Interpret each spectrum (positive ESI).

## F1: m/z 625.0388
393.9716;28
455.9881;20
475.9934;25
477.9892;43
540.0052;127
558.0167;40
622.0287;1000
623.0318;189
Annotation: Reads as inorganic or metal-containing ion. A better scan would help confirm this. Retention 0.1 min.

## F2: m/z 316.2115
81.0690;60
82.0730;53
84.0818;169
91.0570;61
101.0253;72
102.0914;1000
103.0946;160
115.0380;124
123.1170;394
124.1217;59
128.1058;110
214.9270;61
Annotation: Tentative composition C16H30NO5+. A better scan would help confirm this. Retention 3.0 min.
Assigned peaks: 123.1170: C9H15+ (C7H15NO5 lost) | 115.0380: C5H7O3+ | 102.0914: C5H12NO+ | 81.0690: C6H9+
Candidates for C16H29NO5 [M+H]+, with the chance of each: 0.24 COC(=O)CCC(=O)OCCN1C(C)(C)CC(O)CC1(C)C | 0.76 none of these

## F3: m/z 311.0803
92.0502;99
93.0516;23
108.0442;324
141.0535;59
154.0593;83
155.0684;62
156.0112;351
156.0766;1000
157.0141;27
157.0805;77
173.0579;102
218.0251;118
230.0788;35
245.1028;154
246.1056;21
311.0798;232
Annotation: Likely Sulfadimethoxine, COc1cc(NS(=O)(=O)c2ccc(N)cc2)nc(OC)n1 (C12H14N4O4S, [M+H]+). Class: Benzene and substituted derivatives. Retention 4.4 min.
Assigned peaks: 311.0798: precursor | 245.1028: C12H13N4O2+ (H2O2S lost) | 218.0251: C9H6N4OS+• | 173.0579: C9H7N3O+• | 156.0766: C6H10N3O2+ (C6H5NO2S lost) | 156.0112: C6H6NO2S+ (C6H9N3O2 lost) | 108.0442: C6H6NO+ | 92.0502: C6H6N+
Candidates for C12H14N4O4S [M+H]+, with the chance of each: 0.79 Sulfadimethoxine, COc1cc(NS(=O)(=O)c2ccc(N)cc2)nc(OC)n1 | 0.09 sulphamoprine, COc1cc(OC)nc(NS(=O)(=O)c2ccc(N)cc2)n1 | 0.05 Sulfadoxine, COc1ncnc(NS(=O)(=O)c2ccc(N)cc2)c1OC | 0.07 none of these

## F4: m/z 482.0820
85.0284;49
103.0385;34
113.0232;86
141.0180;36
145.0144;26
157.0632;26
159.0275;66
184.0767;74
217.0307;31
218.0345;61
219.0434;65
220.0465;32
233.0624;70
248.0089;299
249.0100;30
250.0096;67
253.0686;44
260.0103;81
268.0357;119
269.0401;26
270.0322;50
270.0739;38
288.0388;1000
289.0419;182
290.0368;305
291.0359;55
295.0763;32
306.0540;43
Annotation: Tentative composition C19H20ClF3NO8+. Retention 5.0 min.
Assigned peaks: 270.0322: C12H10ClFNO3+ | 260.0103: C13H7ClNO3+ | 253.0686: C10H12F3O4+ | 248.0089: C10H6ClF3NO+ | 184.0767: C9H11FNO2+ | 113.0232: C5H5O3+ | 85.0284: C4H5O2+

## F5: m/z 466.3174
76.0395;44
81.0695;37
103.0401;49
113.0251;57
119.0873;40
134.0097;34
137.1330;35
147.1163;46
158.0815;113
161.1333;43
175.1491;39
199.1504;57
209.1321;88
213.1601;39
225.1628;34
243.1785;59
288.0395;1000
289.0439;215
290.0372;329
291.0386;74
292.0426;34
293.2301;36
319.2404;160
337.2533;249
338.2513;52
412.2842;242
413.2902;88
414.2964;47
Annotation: Tentative composition C26H44NO6+. Some main peaks are unassigned, so the spectrum may be mixed. Retention 5.3 min.

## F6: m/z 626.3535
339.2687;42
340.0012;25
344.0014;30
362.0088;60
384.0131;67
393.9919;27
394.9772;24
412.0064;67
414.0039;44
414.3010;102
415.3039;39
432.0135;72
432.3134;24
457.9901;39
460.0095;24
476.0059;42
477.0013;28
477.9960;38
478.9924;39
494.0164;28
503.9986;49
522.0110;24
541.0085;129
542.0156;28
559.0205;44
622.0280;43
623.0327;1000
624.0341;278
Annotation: C32H52NO11+; most likely C32H51NO11 as [M+H]+. No structure assigned. Some main peaks are unassigned, so the spectrum may be mixed. Retention 5.4 min.

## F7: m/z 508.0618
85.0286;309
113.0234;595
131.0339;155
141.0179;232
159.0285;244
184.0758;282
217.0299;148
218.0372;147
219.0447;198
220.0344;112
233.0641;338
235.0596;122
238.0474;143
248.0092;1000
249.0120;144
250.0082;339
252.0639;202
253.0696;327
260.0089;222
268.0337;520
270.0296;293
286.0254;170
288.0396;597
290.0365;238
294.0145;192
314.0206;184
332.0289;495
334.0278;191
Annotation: C20H18ClF3NO9+; most likely C20H17ClF3NO9 as [M+H]+. No structure assigned. Class: Organooxygen compounds. Retention 5.4 min.
Assigned peaks: 294.0145: C11H8ClF3NO3+ | 290.0365: C18H9ClNO+ | 286.0254: C15H9ClNO3+ | 270.0296: C13H8ClF3N+ | 260.0089: C11H6ClF3NO+ | 235.0596: C12H11O5+ | 233.0641: C7H12F3O5+ | 159.0285: C6H7O5+ | 141.0179: C6H5O4+ | 131.0339: C5H7O4+ | 113.0234: C5H5O3+ | 85.0286: C4H5O2+
Candidates for C20H17ClF3NO9 [M+H]+, with the chance of each: 0.47 O=C1Nc2c(OC3OC(C(=O)O)C(O)C(O)C3O)cc(Cl)cc2C(C#CC2CC2)(C(F)(F)F)O1 | 0.03 O=C1Nc2cc(OC3OC(C(=O)O)C(O)C(O)C3O)c(Cl)cc2C(C#CC2CC2)(C(F)(F)F)O1 (in silico) | 0.50 none of these

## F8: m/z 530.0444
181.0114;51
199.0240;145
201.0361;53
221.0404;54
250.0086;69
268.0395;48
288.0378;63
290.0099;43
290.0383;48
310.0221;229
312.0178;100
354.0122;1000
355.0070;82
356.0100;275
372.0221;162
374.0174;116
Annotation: C20H17ClF3NNaO9+; most likely C20H17ClF3NO9 as [M+Na]+. No structure assigned. Retention 5.4 min.
Candidates for C20H17ClF3NO9 [M+Na]+, with the chance of each: 0.27 O=C1Nc2c(OC3OC(C(=O)O)C(O)C(O)C3O)cc(Cl)cc2C(C#CC2CC2)(C(F)(F)F)O1 | 0.03 O=C(OC1OC(C(=O)O)C(O)C(O)C1O)c1ccccc1Nc1ccc(O)c(Cl)c1C(F)(F)F (in silico) | 0.70 none of these

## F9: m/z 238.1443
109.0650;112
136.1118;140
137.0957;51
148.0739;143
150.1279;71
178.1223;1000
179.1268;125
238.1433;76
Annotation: C13H20NO3+; most likely C13H19NO3 as [M+H]+. No structure assigned. Retention 5.5 min.
Assigned peaks: 238.1433: precursor | 178.1223: C11H16NO+ (C2H4O2 lost) | 150.1279: C10H16N+ (C3H4O3 lost) | 137.0957: C9H13O+ (C4H7NO2 lost) | 136.1118: C9H14N+ (C4H6O3 lost) | 109.0650: C7H9O+ (C6H11NO2 lost)

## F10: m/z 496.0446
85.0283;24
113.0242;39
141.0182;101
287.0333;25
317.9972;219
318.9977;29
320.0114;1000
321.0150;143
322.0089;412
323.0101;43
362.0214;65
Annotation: Mass differences fit C6H8O6 to 320.0114. By mass alone: 141.0182 C6H5O4+. Retention 5.5 min.

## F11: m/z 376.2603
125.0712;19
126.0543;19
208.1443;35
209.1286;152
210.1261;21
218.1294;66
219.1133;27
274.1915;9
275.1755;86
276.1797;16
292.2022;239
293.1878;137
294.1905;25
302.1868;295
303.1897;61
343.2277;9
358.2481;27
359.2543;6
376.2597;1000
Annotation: Likely CC(C)(C)C(=O)Nc1cc(NC(=O)C(C)(C)C)cc(NC(=O)C(C)(C)C)c1 (C21H33N3O3, [M+H]+). Class: Benzene and substituted derivatives. Retention 6.1 min.
Assigned peaks: 376.2597: precursor | 358.2481: C21H32N3O2+ (H2O lost) | 302.1868: C17H24N3O2+ (C4H10O lost) | 293.1878: C19H23N3+• | 292.2022: C16H26N3O2+ (C5H8O lost) | 275.1755: C16H23N2O2+ (C5H11NO lost) | 219.1133: C12H15N2O2+ (C9H19NO lost) | 218.1294: C12H16N3O+ (C9H18O2 lost) | 209.1286: C11H17N2O2+ (C10H17NO lost) | 208.1443: C11H18N3O+ (C10H16O2 lost) | 126.0543: C6H8NO2+ | 125.0712: C6H9N2O+
Candidates for C21H33N3O3 [M+H]+, with the chance of each: 0.71 CC(C)(C)C(=O)Nc1cc(NC(=O)C(C)(C)C)cc(NC(=O)C(C)(C)C)c1 | 0.29 none of these

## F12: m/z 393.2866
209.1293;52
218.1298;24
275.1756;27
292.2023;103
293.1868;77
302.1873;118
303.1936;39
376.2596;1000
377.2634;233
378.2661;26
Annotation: [M+NH4]+ of C21H33N3O3; best candidate, uncertain: CC(C)(C)C(=O)Nc1cc(NC(=O)C(C)(C)C)cc(NC(=O)C(C)(C)C)c1. Class: Benzene and substituted derivatives. Retention 6.1 min.
Assigned peaks: 376.2596: C21H34N3O3+ (NH3 lost) | 302.1873: C19H26O3+• | 293.1868: C16H25N2O3+ (C5H12N2 lost) | 292.2023: C16H26N3O2+ (C5H11NO lost) | 209.1293: C11H17N2O2+ (C10H20N2O lost)
Candidates for C21H33N3O3 [M+NH4]+, with the chance of each: 0.67 CC(C)(C)C(=O)Nc1cc(NC(=O)C(C)(C)C)cc(NC(=O)C(C)(C)C)c1 | 0.05 N-[3,5-bis(2-methylbutanoylamino)phenyl]-2-methylbutanamide, CCC(C)C(=O)Nc1cc(NC(=O)C(C)CC)cc(NC(=O)C(C)CC)c1 | 0.28 none of these

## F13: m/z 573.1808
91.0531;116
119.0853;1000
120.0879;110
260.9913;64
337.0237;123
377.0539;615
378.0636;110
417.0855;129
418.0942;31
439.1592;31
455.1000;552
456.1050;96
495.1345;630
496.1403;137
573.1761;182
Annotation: Mass differences fit C6H6 to 495.1345. By mass alone: 119.0853 C9H11+. Retention 6.4 min.

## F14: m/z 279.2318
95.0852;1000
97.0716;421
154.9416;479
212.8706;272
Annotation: Tentative composition C18H31O2+. Some main peaks are unassigned, so the spectrum may be mixed. Retention 7.1 min.

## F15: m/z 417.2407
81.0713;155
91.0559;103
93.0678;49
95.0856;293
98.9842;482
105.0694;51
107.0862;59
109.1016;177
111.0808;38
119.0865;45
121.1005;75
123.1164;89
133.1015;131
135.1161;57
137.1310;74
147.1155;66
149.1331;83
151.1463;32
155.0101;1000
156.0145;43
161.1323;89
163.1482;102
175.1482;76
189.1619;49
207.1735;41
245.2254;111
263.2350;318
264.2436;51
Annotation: Tentative composition C21H38O6P+. Retention 7.5 min.
Assigned peaks: 245.2254: C18H29+ (C3H9O6P lost) | 207.1735: C14H23O+ | 175.1482: C13H19+ | 163.1482: C12H19+ | 161.1323: C12H17+ | 155.0101: C3H8O5P+ | 149.1331: C11H17+ | 135.1161: C10H15+ | 133.1015: C10H13+ | 123.1164: C9H15+ | 121.1005: C9H13+ | 109.1016: C8H13+ | 107.0862: C8H11+ | 105.0694: C8H9+ | 98.9842: H4O4P+ | 95.0856: C7H11+
Candidates for C21H37O6P [M+H]+, with the chance of each: 0.43 CPA(18:2(9Z,12Z)/0:0), CCCCCC=CCC=CCCCCCCCC(=O)OCC1COP(=O)(O)O1 | 0.57 none of these

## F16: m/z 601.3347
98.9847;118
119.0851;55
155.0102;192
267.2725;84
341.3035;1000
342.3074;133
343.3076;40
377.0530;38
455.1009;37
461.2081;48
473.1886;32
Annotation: Likely the lipid LPI 18:0 (C27H53O12P, [M+H]+). Retention 7.5 min.
Assigned peaks: 341.3035: C21H41O3+ | 155.0102: C3H8O5P+ | 119.0851: C9H11+ | 98.9847: H4O4P+

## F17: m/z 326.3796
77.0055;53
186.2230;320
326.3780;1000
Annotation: The ion is C22H48N+. A better scan would help confirm this. Retention 7.8 min.

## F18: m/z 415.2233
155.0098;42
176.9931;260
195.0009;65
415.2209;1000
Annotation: Tentative composition C19H37NaO6P+. Class: Glycerophospholipids. Retention 7.9 min.
Assigned peaks: 415.2209: precursor | 176.9931: C3H7NaO5P+
Candidates for C19H37O6P [M+Na]+, with the chance of each: 0.38 CPA(16:0/0:0), CCCCCCCCCCCCCCCC(=O)OCC1COP(=O)(O)O1 | 0.62 none of these

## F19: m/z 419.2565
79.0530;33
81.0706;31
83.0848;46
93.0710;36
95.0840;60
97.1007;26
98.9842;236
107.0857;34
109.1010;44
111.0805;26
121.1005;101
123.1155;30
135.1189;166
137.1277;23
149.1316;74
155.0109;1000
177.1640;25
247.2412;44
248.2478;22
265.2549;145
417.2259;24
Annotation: [M+H]+ of C21H39O6P; a weak lead is CPA(18:1(9Z)/0:0), CCCCCCCCC=CCCCCCCCC(=O)OCC1COP(=O)(O)O1 or something close to it. Class: Glycerophospholipids. Retention 8.1 min.
Assigned peaks: 247.2412: C18H31+ (C3H9O6P lost) | 155.0109: C3H8O5P+ | 149.1316: C11H17+ | 121.1005: C9H13+ | 109.1010: C8H13+ | 98.9842: H4O4P+ | 83.0848: C6H11+

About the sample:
Organism: Homo sapiens
Instrument: maXis
Study design: Plasma from people with and without HIV, with and without major depressive disorder (MDD), was analysed to test a low-biomass protocol. Groups cross HIV status, AIDS status and MDD history, with extraction blanks run on two plates.
Sample metadata: mdd onset: Before HIV; clinical group: HIV+, Lifetime MDD; material: blood plasma
Study: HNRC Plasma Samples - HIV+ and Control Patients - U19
Keywords: U19, HIV, Depression, Human, Plasma, HNRC
